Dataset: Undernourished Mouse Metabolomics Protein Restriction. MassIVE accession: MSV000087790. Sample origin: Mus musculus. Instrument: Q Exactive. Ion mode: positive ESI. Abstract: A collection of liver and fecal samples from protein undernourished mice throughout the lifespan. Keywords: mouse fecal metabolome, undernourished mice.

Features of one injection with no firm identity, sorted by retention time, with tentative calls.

Spectrum(spectrum_id="S1", precursor_mz=306.2480, z="1+", rt_s=429, mz=[52.9066, 57.0710, 57.9289, 95.0149, 107.0507, 109.0006, 163.1143, 175.1637, 194.1208, 234.9776, 250.1839, 306.2476], intensity=[3.1, 29.8, 3.7, 4.1, 26.9, 3.4, 6.3, 3.9, 78.2, 4.2, 100.0, 26.7], ann=["", "", "", "", "", "", "C8H19OS+", "", "C8H20NO2S+", "", "C12H28NO2S+ loss of C4H8", "C16H36NO2S+ precursor"])
-> Best ion formula, uncertain: C16H36NO2S+.

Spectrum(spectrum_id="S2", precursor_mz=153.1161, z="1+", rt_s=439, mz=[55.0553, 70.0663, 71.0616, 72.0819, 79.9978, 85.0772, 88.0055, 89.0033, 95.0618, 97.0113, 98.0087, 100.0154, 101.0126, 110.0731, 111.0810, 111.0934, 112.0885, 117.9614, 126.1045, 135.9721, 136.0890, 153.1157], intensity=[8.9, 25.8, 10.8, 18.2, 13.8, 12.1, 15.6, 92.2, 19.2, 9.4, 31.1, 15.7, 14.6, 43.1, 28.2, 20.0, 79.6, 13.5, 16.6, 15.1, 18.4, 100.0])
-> Losses from the precursor: NH3 to 136.0890, HCN to 126.1045.

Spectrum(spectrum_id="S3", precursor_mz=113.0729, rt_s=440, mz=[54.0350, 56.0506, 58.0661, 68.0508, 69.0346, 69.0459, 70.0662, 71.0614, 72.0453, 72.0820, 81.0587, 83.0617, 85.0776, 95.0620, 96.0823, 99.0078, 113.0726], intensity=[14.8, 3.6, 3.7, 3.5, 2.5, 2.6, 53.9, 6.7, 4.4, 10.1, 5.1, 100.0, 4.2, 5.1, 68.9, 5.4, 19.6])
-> Losses from the precursor: CH2O to 83.0617, HNCO to 70.0662.

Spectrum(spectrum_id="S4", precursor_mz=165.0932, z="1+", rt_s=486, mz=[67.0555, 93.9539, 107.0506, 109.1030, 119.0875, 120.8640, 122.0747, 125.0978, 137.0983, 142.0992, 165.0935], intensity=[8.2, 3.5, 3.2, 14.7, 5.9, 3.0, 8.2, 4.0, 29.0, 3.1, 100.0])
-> Losses from the precursor: CO to 137.0983, CH2O2 to 119.0875.

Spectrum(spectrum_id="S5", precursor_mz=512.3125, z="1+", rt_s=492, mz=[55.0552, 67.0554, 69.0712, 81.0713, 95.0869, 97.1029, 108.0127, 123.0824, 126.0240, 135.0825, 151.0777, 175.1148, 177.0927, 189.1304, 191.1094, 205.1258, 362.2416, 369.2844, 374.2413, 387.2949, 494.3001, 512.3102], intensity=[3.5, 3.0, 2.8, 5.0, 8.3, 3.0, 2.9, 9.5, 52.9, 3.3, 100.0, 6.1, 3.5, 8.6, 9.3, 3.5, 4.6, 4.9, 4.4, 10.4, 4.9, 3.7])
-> Best ion formula, uncertain: C25H48NNaO6P+. Another ion of the same compound would help confirm this. Much of the strong signal is not assigned to this ion.

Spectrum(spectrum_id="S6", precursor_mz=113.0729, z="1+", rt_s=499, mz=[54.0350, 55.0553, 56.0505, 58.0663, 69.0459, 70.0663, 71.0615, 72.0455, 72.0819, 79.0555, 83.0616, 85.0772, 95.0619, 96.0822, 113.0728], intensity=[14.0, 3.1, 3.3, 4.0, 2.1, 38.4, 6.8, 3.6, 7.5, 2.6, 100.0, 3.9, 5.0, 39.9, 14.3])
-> Losses from the precursor: CH2O to 83.0616, HNCO to 70.0663.

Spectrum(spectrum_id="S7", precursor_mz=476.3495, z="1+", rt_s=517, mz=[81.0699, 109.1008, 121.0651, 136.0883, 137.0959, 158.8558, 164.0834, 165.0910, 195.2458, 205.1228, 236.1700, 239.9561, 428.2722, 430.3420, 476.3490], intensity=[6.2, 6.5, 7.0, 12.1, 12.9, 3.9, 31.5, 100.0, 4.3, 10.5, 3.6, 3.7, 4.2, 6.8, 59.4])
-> Candidate ion formulas, none certain: C27H46N3O4+ (score 0.33, explains 78%). Small ions: 137.0959 C9H13O+, 121.0651 C8H9O+, 109.1008 C8H13+, 81.0699 C6H9+.

Spectrum(spectrum_id="S8", precursor_mz=530.3481, z="1+", rt_s=522, mz=[55.0544, 60.0911, 67.0543, 81.0698, 91.0543, 93.0699, 95.0854, 107.0857, 109.1011, 119.0856, 121.1018, 135.1166, 151.0757, 154.0620, 197.0807, 250.1245, 287.2663, 302.9431, 415.0239, 424.2510, 489.2521], intensity=[6.1, 5.5, 9.4, 20.3, 9.9, 20.6, 15.7, 21.4, 9.6, 10.7, 11.0, 13.2, 7.8, 7.1, 100.0, 7.3, 7.4, 7.4, 7.8, 7.9, 9.8], ann=["C4H7+", "", "C5H7+", "C6H9+", "C7H7+", "C7H9+", "C7H11+", "C8H11+", "C8H13+", "C9H11+", "C9H13+", "C10H15+", "C9H11O2+", "", "C10H13O4+", "", "", "", "", "", ""])
-> Best ion formula, uncertain: C31H48NO6+.

Spectrum(spectrum_id="S9", precursor_mz=513.3218, z="1+", rt_s=522, mz=[80.9819, 81.0699, 93.0700, 95.0857, 107.0856, 108.8664, 109.1012, 119.0856, 121.1006, 123.1168, 126.0221, 135.1172, 136.0514, 147.1183, 151.0752, 182.0571, 197.0811, 237.1128, 336.1527, 353.0998, 456.0729, 513.3232], intensity=[6.3, 15.4, 13.9, 15.4, 20.5, 5.4, 8.1, 6.8, 6.2, 6.7, 9.6, 9.3, 5.5, 6.2, 20.0, 6.7, 100.0, 7.9, 5.9, 6.8, 7.8, 7.8], ann=["HO5+", "C6H9+", "C7H9+", "C7H11+", "C8H11+", "", "C8H13+", "C9H11+", "C9H13+", "C9H15+", "", "C10H15+", "", "", "C9H11O2+", "", "C10H13O4+", "C13H17O4+", "", "", "", "C31H45O6+ precursor"])
-> Best ion formula, uncertain: C31H45O6+. Another ion of the same compound would help confirm this.
